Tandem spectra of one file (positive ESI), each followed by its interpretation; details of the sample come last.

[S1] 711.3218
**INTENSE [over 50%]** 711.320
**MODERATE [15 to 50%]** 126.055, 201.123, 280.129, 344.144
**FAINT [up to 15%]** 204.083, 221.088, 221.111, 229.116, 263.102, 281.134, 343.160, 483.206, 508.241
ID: C31H47N6O13+; most likely C31H46N6O13 as [M+H]+. No structure assigned. A better scan would help confirm this. (p = 0.75). Retention time: 2.7 min.
Fragment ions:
  126.055: C6H8NO2+
  201.123: C9H17N2O3+
  221.088: C6H13N4O5+
  229.116: C8H15N5O3+•
  263.102: C13H15N2O4+
  280.129: C13H18N3O4+
  344.144: C14H22N3O7+
  711.320: precursor

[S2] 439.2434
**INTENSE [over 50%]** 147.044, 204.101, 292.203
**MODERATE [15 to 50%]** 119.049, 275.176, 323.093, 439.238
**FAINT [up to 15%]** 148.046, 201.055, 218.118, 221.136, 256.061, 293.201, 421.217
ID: Ranked ion formulas (unconfirmed): C22H35N2O7+ 0.10. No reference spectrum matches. Retention time: 2.7 min.

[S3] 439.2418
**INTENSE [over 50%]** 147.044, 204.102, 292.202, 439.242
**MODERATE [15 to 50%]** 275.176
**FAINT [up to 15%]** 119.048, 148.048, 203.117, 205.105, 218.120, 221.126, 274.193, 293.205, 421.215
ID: [M+H]+ of C25H31N3O4; probably Dicoumaroyl Spermidine, O=C(C=Cc1ccc(O)cc1)NCCCCNCCCNC(=O)C=Cc1ccc(O)cc1 or a near isomer. The selected precursor is its M+1 isotope peak. (p = 0.71). Retention time: 2.8 min.

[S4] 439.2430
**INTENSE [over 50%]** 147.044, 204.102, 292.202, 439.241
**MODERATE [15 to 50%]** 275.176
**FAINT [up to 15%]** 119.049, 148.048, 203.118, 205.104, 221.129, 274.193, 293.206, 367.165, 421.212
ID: Tentatively Dicoumaroyl Spermidine, O=C(C=Cc1ccc(O)cc1)NCCCCNCCCNC(=O)C=Cc1ccc(O)cc1 (C25H31N3O4, [M+H]+). The selected precursor is its M+1 isotope peak. (p = 0.50). Retention time: 2.8 min.

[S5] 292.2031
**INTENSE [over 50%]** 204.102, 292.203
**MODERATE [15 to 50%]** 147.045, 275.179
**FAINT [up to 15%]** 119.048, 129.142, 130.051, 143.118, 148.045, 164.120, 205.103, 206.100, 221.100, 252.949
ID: Ion formula probably C16H26N3O2+. Retention time: 2.8 min.

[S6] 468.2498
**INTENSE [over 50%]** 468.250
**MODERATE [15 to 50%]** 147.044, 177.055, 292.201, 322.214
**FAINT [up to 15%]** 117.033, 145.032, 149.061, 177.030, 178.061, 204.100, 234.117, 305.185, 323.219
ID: Tentatively COc1cc(C=CC(=O)N(CCCCN)CCCNC(=O)C=Cc2ccc(O)cc2)ccc1O or a related isomer (C26H33N3O5, [M+H]+). (p = 0.52). Retention time: 2.8 min.
Possible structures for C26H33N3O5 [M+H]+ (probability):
  0.23 COc1cc(C=CC(=O)N(CCCCN)CCCNC(=O)C=Cc2ccc(O)cc2)ccc1O
  0.08 COc1cc(C=CC(=O)NCCCCNCCCNC(=O)C=Cc2ccc(O)cc2)ccc1O
  0.03 COc1cc(C=CC(=O)NCCCCN(CCCN)C(=O)C=Cc2ccc(O)cc2)ccc1O
  0.66 none of these
Fragment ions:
  117.033: C8H5O+
  147.044: C9H7O2+
  177.030: C8H5N2O3+
  177.055: C10H9O3+
  292.201: C16H26N3O2+
  305.185: C17H25N2O3+
  322.214: C19H30O4+•
  468.250: precursor

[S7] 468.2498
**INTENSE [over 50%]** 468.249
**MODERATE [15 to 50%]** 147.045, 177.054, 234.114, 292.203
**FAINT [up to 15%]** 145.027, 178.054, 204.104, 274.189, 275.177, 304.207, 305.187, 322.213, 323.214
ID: Tentatively COc1cc(C=CC(=O)NCCCCNCCCNC(=O)C=Cc2ccc(O)cc2)ccc1O or a related isomer (C26H33N3O5, [M+H]+). (p = 0.52). Retention time: 2.9 min.
Possible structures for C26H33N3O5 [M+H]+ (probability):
  0.06 COc1cc(C=CC(=O)NCCCCNCCCNC(=O)C=Cc2ccc(O)cc2)ccc1O
  0.05 COc1cc(C=CC(=O)NCCCNCCCCNC(=O)C=Cc2ccc(O)cc2)ccc1O
  0.04 COc1cc(C=CC(=O)N(CCCCN)CCCNC(=O)C=Cc2ccc(O)cc2)ccc1O
  0.04 COc1cc(C=CC(=O)N(CCCN)CCCCNC(=O)C=Cc2ccc(O)cc2)ccc1O
  0.03 COc1cc(C=CC(=O)NCCCN(CCCCN)C(=O)C=Cc2ccc(O)cc2)ccc1O
  0.78 none of these
Fragment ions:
  145.027: C9H5O2+
  147.045: C9H7O2+
  177.054: C10H9O3+
  234.114: C16H14N2+•
  292.203: C18H28O3+•
  468.249: precursor

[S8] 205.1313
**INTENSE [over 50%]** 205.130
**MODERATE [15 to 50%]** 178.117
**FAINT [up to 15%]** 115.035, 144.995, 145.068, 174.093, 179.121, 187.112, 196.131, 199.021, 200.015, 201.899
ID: Composition C10H18N2NaO+; not identified further. A better scan would help confirm this. Retention time: 3.0 min.

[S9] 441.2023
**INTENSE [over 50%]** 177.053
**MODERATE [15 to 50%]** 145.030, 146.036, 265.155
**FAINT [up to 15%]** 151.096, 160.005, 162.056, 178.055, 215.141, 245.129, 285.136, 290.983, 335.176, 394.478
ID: Composition C24H29N2O6+; not identified further. Retention time: 3.4 min.

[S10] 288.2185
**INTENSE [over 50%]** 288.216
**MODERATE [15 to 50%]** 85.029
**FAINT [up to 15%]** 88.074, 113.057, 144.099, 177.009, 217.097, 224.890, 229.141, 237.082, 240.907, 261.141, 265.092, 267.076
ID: Composition C15H30NO4+; not identified further. A better scan would help confirm this. Retention time: 3.6 min.

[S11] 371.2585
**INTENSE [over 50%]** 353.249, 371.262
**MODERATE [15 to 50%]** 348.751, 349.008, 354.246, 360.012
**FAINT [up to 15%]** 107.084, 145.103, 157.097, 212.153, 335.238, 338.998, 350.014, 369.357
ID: By mass alone: 157.097 C7H13N2O2+. Formula: undetermined. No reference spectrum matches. Retention time: 3.6 min.

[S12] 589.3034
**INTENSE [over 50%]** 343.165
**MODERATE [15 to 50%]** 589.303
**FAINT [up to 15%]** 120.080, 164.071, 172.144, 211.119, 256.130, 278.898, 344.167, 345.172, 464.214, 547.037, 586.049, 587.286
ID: Tentatively C=CC1=C(C)C(CC2=NC(=Cc3[nH]c(CC4NC(=O)C(C)=C4CC)c(C)c3CCC(=O)O)C(CCC(=O)O)=C2C)NC1=O (C33H40N4O6, [M+H]+). Class: Tetrapyrroles and derivatives. (p = 0.50). Retention time: 3.6 min.
Possible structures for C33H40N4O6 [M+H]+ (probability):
  0.50 C=CC1=C(C)C(CC2=NC(=Cc3[nH]c(CC4NC(=O)C(C)=C4CC)c(C)c3CCC(=O)O)C(CCC(=O)O)=C2C)NC1=O
  0.06 C=CC1=C(C)C(=O)NC1CC1=NC(=Cc2[nH]c(CC3NC(=O)C(CC)=C3C)c(C)c2CCC(=O)O)C(CCC(=O)O)=C1C
  0.44 none of these
Fragment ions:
  164.071: C9H10NO2+
  211.119: C9H15N4O2+
  256.130: C11H18N3O4+
  343.165: C19H23N2O4+
  589.303: precursor

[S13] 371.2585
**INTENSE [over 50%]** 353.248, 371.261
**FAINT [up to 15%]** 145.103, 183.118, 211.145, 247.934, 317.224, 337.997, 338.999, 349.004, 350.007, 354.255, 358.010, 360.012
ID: Ranked ion formulas (unconfirmed): C24H35O3+ 0.57. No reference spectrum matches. Retention time: 3.6 min.

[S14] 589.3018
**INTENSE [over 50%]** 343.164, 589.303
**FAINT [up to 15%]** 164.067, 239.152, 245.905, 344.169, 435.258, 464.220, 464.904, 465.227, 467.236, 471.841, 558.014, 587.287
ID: Tentatively C=CC1=C(C)C(CC2=NC(=Cc3[nH]c(CC4NC(=O)C(C)=C4CC)c(C)c3CCC(=O)O)C(CCC(=O)O)=C2C)NC1=O (C33H40N4O6, [M+H]+). Class: Tetrapyrroles and derivatives. (p = 0.54). Retention time: 3.6 min.
Possible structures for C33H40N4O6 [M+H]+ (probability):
  0.54 C=CC1=C(C)C(CC2=NC(=Cc3[nH]c(CC4NC(=O)C(C)=C4CC)c(C)c3CCC(=O)O)C(CCC(=O)O)=C2C)NC1=O
  0.46 none of these
Fragment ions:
  343.164: C19H23N2O4+
  465.227: C28H33O6+
  589.303: precursor

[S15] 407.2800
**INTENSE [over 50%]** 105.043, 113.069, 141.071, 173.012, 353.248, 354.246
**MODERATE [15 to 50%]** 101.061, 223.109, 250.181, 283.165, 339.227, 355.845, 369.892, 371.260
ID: Composition C24H39O5+; not identified further. A better scan would help confirm this. Some main peaks are unassigned, so the spectrum may be mixed. Retention time: 3.6 min.

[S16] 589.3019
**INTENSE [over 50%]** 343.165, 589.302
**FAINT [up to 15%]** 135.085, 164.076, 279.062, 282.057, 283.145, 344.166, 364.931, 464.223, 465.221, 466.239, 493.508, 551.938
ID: Tentatively C=CC1=C(C)C(CC2=NC(=Cc3[nH]c(CC4NC(=O)C(C)=C4CC)c(C)c3CCC(=O)O)C(CCC(=O)O)=C2C)NC1=O (C33H40N4O6, [M+H]+). A better scan would help confirm this. (p = 0.54). Retention time: 3.7 min.
Possible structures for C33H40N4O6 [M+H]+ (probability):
  0.54 C=CC1=C(C)C(CC2=NC(=Cc3[nH]c(CC4NC(=O)C(C)=C4CC)c(C)c3CCC(=O)O)C(CCC(=O)O)=C2C)NC1=O
  0.46 none of these
Fragment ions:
  343.165: C19H23N2O4+
  464.223: C31H30NO3+
  589.302: precursor

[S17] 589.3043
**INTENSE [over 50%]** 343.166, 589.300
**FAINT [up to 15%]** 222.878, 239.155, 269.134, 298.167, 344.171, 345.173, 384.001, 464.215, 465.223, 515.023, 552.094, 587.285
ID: Tentatively C=CC1=C(C)C(CC2=NC(=Cc3[nH]c(CC4NC(=O)C(C)=C4CC)c(C)c3CCC(=O)O)C(CCC(=O)O)=C2C)NC1=O (C33H40N4O6, [M+H]+). Class: Tetrapyrroles and derivatives. (p = 0.54). Retention time: 3.7 min.
Possible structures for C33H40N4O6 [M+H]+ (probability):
  0.54 C=CC1=C(C)C(CC2=NC(=Cc3[nH]c(CC4NC(=O)C(C)=C4CC)c(C)c3CCC(=O)O)C(CCC(=O)O)=C2C)NC1=O
  0.46 none of these
Fragment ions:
  239.155: C16H19N2+
  343.166: C22H21N3O+•
  589.300: precursor

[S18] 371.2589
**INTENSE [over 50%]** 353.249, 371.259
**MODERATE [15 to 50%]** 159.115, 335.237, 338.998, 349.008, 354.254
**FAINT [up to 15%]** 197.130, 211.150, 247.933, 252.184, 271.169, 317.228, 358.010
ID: Composition C24H35O3+; not identified further. Retention time: 3.9 min.

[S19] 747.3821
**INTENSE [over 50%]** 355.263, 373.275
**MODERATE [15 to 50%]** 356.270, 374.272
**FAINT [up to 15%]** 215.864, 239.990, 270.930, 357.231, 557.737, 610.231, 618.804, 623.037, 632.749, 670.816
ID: C36H59O16+; most likely C36H58O16 as [M+H]+. No structure assigned. Class: Steroids and steroid derivatives. A better scan would help confirm this. (p = 0.75). Retention time: 3.9 min.
Fragment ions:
  355.263: C24H35O2+
  356.270: C24H36O2+•
  373.275: C24H37O3+

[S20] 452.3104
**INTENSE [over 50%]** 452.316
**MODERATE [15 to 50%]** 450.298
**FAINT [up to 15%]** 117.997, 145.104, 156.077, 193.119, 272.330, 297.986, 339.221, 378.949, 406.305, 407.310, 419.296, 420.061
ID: Losses from the precursor: CH2O2 to 406.305. By mass alone: 156.077 C6H10N3O2+. Formula: undetermined. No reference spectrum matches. Retention time: 3.9 min.

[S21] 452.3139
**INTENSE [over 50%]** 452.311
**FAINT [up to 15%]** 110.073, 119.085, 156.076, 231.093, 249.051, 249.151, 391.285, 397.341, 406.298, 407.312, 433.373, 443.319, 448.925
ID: By mass alone: 156.076 C6H10N3O2+, 119.085 C9H11+. Formula: undetermined. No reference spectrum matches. Retention time: 3.9 min.

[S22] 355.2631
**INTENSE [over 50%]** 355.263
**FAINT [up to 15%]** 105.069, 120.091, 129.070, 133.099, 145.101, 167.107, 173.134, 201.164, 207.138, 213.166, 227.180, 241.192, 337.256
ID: Ion formula probably C24H35O2+. Retention time: 3.9 min.

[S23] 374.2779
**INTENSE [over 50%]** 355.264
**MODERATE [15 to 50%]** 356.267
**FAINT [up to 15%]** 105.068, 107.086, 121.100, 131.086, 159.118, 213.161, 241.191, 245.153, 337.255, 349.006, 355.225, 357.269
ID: By mass alone: 131.086 C10H11+, 107.086 C8H11+. Formula: undetermined. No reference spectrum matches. Retention time: 4.0 min.

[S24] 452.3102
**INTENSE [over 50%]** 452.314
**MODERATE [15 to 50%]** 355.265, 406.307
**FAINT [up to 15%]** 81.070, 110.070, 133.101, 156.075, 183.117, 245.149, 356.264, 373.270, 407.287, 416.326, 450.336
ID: Losses from the precursor: CH3NO to 407.287. By mass alone: 133.101 C10H13+, 81.070 C6H9+. Formula: undetermined. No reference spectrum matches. Retention time: 4.0 min.

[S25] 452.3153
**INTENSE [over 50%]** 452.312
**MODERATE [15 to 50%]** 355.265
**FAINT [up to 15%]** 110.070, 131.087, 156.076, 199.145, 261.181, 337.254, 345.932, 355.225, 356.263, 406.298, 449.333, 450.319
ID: By mass alone: 156.076 C6H10N3O2+. Formula: undetermined. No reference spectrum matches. Retention time: 4.0 min.

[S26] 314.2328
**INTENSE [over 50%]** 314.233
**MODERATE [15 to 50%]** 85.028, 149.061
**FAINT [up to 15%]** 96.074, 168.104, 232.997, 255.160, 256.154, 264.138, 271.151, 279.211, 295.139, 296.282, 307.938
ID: Ion formula probably C17H32NO4+. Retention time: 4.0 min.

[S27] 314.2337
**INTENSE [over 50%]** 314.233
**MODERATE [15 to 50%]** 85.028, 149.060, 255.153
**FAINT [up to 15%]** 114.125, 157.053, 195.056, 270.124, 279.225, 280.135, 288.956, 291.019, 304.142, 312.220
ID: Composition C17H32NO4+; not identified further. A better scan would help confirm this. Retention time: 4.0 min.

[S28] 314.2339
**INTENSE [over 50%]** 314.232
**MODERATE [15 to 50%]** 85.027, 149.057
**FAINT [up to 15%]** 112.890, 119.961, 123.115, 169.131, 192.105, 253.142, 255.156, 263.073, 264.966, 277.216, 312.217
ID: Composition C17H32NO4+; not identified further. A better scan would help confirm this. Retention time: 4.0 min.

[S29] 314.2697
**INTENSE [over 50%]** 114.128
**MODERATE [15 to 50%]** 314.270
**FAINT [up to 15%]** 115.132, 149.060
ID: Ion formula probably C18H36NO3+. (p = 0.77). Retention time: 4.1 min.
Fragment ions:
  114.128: C7H16N+
  314.270: precursor

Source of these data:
Sample origin: Homo sapiens
Acquired on: impact
Sample: clinical group: healthy; time: day 18; extract: ethanol-water (9:1); material: feces; method: C18 reverse phase, ESI positive, Maxis Impact HD
Data set: Malawi Legume Study
Tags: Stool, metabolomics
MassIVE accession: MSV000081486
